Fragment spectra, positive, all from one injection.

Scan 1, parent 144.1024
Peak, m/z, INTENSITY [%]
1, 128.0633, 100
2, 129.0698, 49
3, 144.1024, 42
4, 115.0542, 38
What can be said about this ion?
Tentative composition C7H14NO2+. A better scan would help confirm this. Much of the strong signal is not assigned to this ion. The spectrum may be mixed. tR 4.1 min. Energy setting: 15.

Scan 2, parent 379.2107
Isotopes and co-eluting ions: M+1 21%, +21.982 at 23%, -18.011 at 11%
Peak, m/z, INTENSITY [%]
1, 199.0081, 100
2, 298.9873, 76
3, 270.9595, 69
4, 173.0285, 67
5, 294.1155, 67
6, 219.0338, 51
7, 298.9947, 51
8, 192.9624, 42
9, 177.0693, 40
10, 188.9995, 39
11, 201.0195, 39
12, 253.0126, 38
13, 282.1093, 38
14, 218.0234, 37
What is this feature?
Tentative composition C21H31O6+. A better scan would help confirm this. Much of the strong signal is not assigned to this ion. tR 4.1 min. Energy setting: 15.

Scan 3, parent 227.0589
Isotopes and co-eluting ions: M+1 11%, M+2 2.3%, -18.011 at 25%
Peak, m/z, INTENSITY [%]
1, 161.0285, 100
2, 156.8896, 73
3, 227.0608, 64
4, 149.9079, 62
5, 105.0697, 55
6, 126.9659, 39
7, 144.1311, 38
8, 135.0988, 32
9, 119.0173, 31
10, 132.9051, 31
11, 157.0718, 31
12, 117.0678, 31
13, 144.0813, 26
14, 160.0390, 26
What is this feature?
Tentative composition C8H11N4O2S+. A better scan would help confirm this. Much of the strong signal is not assigned to this ion. tR 4.1 min. Energy setting: 15.

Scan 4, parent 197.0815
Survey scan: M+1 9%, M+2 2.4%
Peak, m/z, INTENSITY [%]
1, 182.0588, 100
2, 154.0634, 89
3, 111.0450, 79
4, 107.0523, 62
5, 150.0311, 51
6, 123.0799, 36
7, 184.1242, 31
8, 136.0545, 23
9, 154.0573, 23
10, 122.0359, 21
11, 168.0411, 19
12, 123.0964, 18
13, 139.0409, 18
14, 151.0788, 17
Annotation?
Fragment formulas: 123.0799 C8H11O+, 111.0450 C6H7O2+. Tentative composition C10H13O4+. tR 4.2 min. Energy setting: 15.

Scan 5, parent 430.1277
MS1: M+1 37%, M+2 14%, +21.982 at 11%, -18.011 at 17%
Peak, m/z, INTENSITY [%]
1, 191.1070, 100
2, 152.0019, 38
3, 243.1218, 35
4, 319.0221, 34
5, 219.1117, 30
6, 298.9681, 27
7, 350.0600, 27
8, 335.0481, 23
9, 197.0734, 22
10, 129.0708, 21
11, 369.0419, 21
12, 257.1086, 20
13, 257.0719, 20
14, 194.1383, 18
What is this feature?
Tentative formulas, best first: C17H24N3O8S+ 0.18. By mass alone: 129.0708 C10H9+. tR 4.2 min. Energy setting: 15.

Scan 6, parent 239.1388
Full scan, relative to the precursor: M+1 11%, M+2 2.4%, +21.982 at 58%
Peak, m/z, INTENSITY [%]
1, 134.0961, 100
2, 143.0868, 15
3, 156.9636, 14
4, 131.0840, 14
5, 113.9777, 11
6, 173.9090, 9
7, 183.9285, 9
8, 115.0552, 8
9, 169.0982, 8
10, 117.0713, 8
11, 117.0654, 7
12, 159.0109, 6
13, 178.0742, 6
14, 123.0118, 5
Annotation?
C12H19N2O3+; most likely C12H18N2O3 as [M+H]+. No structure assigned. Likely class: Carboxylic acids and derivatives. A better scan would help confirm this. tR 4.2 min. Energy setting: 15.
Possible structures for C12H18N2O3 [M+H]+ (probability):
  CC(=O)NC(CCCCn1cccc1)C(=O)O (in silico) (19%)
  something else (81%)

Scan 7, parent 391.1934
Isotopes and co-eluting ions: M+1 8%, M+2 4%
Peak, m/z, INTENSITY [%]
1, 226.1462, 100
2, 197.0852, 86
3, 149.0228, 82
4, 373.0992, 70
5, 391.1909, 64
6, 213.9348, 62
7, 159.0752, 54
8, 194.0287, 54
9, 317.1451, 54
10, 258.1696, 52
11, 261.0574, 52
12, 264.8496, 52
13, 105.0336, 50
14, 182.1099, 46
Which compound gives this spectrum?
No confident match or formula. tR 4.2 min. Energy setting: 15.

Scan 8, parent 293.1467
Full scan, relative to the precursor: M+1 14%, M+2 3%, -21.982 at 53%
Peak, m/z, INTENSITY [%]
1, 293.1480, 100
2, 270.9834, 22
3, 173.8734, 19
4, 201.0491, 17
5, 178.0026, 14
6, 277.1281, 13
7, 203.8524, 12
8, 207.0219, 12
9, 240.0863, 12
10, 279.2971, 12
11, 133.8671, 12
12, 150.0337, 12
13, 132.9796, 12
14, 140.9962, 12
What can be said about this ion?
Tentative composition C13H22N2NaO4+. This ion alone may not settle the call. tR 4.2 min. Energy setting: 15.

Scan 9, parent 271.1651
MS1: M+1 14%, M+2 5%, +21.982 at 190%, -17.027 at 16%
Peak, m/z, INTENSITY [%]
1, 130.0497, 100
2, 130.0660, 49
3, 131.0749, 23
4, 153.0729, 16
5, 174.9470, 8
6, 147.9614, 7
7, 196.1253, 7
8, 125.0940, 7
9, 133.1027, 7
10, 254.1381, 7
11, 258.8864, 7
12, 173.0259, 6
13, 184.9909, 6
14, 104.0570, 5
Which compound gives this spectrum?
Tentative composition C13H23N2O4+. tR 4.3 min. Energy setting: 15.

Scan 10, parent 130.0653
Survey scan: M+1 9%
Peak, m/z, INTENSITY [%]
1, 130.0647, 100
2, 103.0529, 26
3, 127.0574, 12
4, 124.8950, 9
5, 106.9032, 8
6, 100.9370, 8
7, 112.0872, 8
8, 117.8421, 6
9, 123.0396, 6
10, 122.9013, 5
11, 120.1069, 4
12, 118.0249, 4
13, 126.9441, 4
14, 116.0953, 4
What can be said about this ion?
Tentative composition C9H8N+. tR 4.3 min. Energy setting: 15.

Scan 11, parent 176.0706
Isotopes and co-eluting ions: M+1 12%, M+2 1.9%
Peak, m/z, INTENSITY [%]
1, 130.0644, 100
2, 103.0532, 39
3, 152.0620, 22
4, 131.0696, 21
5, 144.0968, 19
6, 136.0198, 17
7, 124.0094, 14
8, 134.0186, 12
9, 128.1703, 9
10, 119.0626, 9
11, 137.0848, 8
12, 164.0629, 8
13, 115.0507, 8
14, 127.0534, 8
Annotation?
C10H10NO2+; most likely C10H9NO2 as [M+H]+. No structure assigned. tR 4.3 min. Energy setting: 15.

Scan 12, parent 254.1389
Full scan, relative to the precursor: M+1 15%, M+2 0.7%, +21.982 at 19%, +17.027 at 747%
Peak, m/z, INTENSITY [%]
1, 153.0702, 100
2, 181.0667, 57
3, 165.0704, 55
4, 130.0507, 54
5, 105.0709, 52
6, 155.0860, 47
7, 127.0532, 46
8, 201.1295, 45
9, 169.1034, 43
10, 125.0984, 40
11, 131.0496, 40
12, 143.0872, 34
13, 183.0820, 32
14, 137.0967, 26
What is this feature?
Tentative composition C13H20NO4+. A better scan would help confirm this. tR 4.4 min. Energy setting: 15.

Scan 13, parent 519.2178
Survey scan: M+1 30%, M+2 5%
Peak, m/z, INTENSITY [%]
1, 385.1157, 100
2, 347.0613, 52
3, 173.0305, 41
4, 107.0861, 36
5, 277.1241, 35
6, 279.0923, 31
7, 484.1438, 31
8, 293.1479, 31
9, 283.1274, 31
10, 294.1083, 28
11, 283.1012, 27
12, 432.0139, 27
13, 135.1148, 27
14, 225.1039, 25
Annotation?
C25H36NaO10+; most likely C25H36O10 as [M+Na]+. No structure assigned. A better scan would help confirm this. tR 4.4 min. Energy setting: 15.

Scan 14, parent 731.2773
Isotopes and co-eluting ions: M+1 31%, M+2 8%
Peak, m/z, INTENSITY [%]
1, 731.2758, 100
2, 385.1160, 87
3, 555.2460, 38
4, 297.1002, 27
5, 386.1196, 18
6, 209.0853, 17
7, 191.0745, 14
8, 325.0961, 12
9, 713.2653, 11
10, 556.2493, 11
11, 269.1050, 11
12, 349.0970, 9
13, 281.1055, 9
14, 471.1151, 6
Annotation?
Tentative formulas, best first: C34H43N4O14+ 0.14. Precursor loses H2O to 713.2653, C6H8O6 to 555.2460. tR 4.4 min. Energy setting: 15.

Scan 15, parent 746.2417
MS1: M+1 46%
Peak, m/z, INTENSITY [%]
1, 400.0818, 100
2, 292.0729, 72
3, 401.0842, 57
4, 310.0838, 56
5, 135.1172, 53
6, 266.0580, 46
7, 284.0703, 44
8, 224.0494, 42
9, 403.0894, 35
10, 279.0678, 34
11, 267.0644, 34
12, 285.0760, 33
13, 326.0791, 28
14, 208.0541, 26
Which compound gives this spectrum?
Tentative formulas, best first: C32H45NO17P+ 0.12. By mass alone: 135.1172 C10H15+. tR 4.4 min. Energy setting: 15.

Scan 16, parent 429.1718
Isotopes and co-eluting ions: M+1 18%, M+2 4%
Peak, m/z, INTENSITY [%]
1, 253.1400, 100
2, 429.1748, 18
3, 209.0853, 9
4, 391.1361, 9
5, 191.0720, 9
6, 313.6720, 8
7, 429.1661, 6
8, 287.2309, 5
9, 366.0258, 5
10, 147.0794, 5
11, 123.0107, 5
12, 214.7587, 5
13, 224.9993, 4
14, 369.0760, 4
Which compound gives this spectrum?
Composition C18H30NaO10+; not identified further. A better scan would help confirm this. tR 4.5 min. Energy setting: 15.

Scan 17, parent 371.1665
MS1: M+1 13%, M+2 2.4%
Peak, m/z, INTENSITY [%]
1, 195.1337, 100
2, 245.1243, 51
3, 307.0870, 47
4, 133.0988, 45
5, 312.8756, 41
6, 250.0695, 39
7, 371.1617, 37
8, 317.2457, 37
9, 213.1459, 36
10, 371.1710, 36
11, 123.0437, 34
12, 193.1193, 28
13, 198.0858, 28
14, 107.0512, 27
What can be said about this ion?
Precursor loses C6H8O6 to 195.1337. tR 4.5 min. Energy setting: 15.

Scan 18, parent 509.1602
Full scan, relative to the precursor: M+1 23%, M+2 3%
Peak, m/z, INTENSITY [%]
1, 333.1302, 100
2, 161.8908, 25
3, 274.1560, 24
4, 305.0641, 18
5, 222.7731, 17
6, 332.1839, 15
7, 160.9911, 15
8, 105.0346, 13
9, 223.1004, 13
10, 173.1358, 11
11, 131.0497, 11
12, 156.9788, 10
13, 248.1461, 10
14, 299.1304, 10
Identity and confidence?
Tentative composition C22H30NaO12+. A better scan would help confirm this. tR 4.5 min. Energy setting: 15.

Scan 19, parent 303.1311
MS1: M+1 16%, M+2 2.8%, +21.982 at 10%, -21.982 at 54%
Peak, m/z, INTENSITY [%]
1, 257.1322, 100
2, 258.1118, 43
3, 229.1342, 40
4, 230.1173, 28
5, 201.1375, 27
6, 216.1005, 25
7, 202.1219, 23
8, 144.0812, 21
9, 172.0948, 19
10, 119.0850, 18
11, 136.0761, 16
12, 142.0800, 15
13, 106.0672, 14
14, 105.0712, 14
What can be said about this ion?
Tentative composition C14H20N2NaO4+. This ion alone may not settle the call. tR 4.6 min. Energy setting: 15.

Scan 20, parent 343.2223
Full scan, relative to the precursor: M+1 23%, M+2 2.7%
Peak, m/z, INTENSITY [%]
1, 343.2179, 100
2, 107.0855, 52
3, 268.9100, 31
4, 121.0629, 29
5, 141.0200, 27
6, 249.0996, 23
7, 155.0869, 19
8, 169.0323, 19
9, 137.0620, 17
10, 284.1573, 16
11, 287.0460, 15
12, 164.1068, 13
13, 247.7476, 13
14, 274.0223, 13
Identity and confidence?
By mass alone: 155.0869 C12H11+, 107.0855 C8H11+. tR 4.6 min. Energy setting: 15.

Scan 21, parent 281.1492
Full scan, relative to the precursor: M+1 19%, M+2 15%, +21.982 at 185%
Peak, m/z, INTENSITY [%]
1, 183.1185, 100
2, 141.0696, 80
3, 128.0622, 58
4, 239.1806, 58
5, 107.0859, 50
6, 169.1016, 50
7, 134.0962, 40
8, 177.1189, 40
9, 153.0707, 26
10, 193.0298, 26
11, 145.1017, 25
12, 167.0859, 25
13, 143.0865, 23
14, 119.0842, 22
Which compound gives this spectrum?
Tentative composition C14H21N2O4+. A better scan would help confirm this. tR 4.6 min. Energy setting: 15.

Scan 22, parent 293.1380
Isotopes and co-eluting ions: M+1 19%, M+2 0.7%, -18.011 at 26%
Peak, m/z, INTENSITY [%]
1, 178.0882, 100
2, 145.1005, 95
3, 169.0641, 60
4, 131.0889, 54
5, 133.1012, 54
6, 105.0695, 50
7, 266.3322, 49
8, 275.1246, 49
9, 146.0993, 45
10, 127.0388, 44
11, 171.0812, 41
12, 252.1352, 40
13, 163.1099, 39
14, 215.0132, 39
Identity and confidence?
Composition C16H21O5+; not identified further. This ion alone may not settle the call. Much of the strong signal is not assigned to this ion. tR 4.7 min. Energy setting: 15.

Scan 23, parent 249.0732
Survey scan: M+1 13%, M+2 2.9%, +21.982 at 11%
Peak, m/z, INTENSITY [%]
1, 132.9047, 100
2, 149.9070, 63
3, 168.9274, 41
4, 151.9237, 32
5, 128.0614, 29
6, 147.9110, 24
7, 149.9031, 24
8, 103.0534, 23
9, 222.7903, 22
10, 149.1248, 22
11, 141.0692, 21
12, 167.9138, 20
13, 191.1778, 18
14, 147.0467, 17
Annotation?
No annotation. tR 4.8 min. Energy setting: 15.

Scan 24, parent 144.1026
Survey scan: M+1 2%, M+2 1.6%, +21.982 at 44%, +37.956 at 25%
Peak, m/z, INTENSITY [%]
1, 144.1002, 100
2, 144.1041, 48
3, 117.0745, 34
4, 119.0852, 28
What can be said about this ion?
Composition C7H14NO2+; not identified further. A better scan would help confirm this. tR 4.8 min. Energy setting: 15.

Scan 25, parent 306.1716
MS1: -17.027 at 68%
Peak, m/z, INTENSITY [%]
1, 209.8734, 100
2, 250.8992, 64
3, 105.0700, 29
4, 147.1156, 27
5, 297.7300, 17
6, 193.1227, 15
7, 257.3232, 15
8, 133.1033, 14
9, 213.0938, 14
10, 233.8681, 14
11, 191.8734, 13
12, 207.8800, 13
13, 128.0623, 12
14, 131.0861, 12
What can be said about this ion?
Tentative composition C17H24NO4+. A better scan would help confirm this. Much of the strong signal is not assigned to this ion. tR 4.9 min. Energy setting: 15.

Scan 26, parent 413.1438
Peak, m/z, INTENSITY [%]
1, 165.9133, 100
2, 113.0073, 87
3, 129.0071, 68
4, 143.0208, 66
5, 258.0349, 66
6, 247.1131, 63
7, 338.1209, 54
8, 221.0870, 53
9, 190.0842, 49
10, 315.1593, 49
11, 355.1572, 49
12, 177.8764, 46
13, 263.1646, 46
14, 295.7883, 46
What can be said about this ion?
Tentative composition C19H25O10+. This ion alone may not settle the call. Much of the strong signal is not assigned to this ion. The spectrum may be mixed. tR 4.9 min. Energy setting: 15.

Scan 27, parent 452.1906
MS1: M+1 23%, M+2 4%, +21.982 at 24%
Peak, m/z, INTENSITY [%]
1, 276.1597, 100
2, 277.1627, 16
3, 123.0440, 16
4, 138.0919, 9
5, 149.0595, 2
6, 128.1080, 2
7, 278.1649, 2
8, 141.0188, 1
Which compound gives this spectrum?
C22H30NO9+; most likely C22H29NO9 as [M+H]+. No structure assigned. Likely class: Organooxygen compounds. tR 4.9 min. Energy setting: 15.

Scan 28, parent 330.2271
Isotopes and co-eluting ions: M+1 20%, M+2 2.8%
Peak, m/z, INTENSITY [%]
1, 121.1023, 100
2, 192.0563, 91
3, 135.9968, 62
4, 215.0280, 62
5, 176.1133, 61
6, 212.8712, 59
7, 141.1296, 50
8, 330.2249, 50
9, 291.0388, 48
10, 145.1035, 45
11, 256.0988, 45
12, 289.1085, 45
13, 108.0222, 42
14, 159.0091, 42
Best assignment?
Tentative composition C17H32NO5+. A better scan would help confirm this. Much of the strong signal is not assigned to this ion. tR 4.9 min. Energy setting: 15.

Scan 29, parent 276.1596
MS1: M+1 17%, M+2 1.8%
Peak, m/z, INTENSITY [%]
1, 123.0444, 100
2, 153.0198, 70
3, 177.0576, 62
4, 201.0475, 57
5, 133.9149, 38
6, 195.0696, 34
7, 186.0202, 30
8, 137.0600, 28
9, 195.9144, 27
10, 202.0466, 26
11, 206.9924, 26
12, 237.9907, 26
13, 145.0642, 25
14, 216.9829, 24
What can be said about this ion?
Tentative composition C16H22NO3+. Much of the strong signal is not assigned to this ion. tR 5.0 min. Energy setting: 15.

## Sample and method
Acquired on: Waters SYNAPT G2-S
